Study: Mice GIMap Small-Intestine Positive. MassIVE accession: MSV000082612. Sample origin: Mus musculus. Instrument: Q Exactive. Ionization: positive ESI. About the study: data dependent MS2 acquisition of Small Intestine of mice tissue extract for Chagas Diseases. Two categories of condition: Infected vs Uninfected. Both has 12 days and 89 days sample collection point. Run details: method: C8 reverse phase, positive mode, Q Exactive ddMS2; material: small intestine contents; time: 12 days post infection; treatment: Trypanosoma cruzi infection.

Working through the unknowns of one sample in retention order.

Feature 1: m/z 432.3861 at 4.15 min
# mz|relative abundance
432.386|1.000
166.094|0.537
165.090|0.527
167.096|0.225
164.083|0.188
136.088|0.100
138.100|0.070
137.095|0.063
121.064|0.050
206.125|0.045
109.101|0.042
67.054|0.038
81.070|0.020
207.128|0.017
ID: Small ions: 121.064 C8H9O+, 109.101 C8H13+, 67.054 C5H7+.

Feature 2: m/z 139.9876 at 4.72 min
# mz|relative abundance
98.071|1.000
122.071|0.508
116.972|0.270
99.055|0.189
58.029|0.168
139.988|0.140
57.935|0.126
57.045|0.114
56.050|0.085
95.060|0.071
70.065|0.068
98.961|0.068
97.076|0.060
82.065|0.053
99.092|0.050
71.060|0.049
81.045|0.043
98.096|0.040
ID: Unknown.

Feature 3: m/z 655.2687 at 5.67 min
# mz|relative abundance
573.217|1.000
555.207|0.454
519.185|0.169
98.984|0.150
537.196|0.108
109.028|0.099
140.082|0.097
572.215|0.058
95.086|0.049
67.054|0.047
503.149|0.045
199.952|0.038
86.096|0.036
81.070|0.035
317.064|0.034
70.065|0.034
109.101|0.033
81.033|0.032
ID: Small ions: 140.082 C6H10N3O+, 109.028 C6H5O2+.

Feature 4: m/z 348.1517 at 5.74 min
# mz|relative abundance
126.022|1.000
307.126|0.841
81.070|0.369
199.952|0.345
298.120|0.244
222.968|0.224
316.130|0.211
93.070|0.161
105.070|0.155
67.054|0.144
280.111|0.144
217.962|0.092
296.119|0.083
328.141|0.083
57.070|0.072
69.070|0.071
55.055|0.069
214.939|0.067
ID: Small ions: 105.070 C8H9+, 93.070 C7H9+, 81.070 C6H9+, 69.070 C5H9+, 67.054 C5H7+, 57.070 C4H9+, 55.055 C4H7+.

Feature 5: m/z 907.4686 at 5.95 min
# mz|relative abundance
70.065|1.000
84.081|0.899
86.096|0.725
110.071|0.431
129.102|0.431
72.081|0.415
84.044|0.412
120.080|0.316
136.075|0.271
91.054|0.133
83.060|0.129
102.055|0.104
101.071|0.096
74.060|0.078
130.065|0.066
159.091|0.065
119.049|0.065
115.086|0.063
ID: Small ions: 159.091 C10H11N2+, 136.075 C8H10NO+, 130.065 C9H8N+, 129.102 C6H13N2O+, 120.080 C8H10N+, 115.086 C5H11N2O+, 110.071 C5H8N3+, 102.055 C4H8NO2+, 101.071 C4H9N2O+, 91.054 C7H7+, 86.096 C5H12N+, 84.081 C5H10N+, 84.044 C4H6NO+, 83.060 C4H7N2+, 74.060 C3H8NO+, 72.081 C4H10N+, 70.065 C4H8N+.

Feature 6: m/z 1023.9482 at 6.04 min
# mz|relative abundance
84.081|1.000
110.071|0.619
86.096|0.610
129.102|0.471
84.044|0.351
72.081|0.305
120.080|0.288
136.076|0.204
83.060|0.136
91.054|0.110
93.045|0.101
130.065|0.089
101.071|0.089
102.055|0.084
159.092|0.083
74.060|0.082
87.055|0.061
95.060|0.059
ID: Small ions: 159.092 C10H11N2+, 136.076 C8H10NO+, 130.065 C9H8N+, 129.102 C6H13N2O+, 120.080 C8H10N+, 110.071 C5H8N3+, 102.055 C4H8NO2+, 101.071 C4H9N2O+, 95.060 C5H7N2+, 93.045 C5H5N2+, 91.054 C7H7+, 87.055 C3H7N2O+, 86.096 C5H12N+, 84.081 C5H10N+, 84.044 C4H6NO+, 83.060 C4H7N2+, 74.060 C3H8NO+, 72.081 C4H10N+.

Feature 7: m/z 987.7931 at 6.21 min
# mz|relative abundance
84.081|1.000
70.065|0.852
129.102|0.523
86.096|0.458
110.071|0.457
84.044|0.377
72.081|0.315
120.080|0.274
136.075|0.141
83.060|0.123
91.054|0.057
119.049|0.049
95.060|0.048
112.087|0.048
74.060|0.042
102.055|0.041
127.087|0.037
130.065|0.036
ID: Small ions: 136.075 C8H10NO+, 129.102 C6H13N2O+, 120.080 C8H10N+, 110.071 C5H8N3+, 91.054 C7H7+, 86.096 C5H12N+, 84.081 C5H10N+, 84.044 C4H6NO+, 83.060 C4H7N2+, 72.081 C4H10N+, 70.065 C4H8N+.
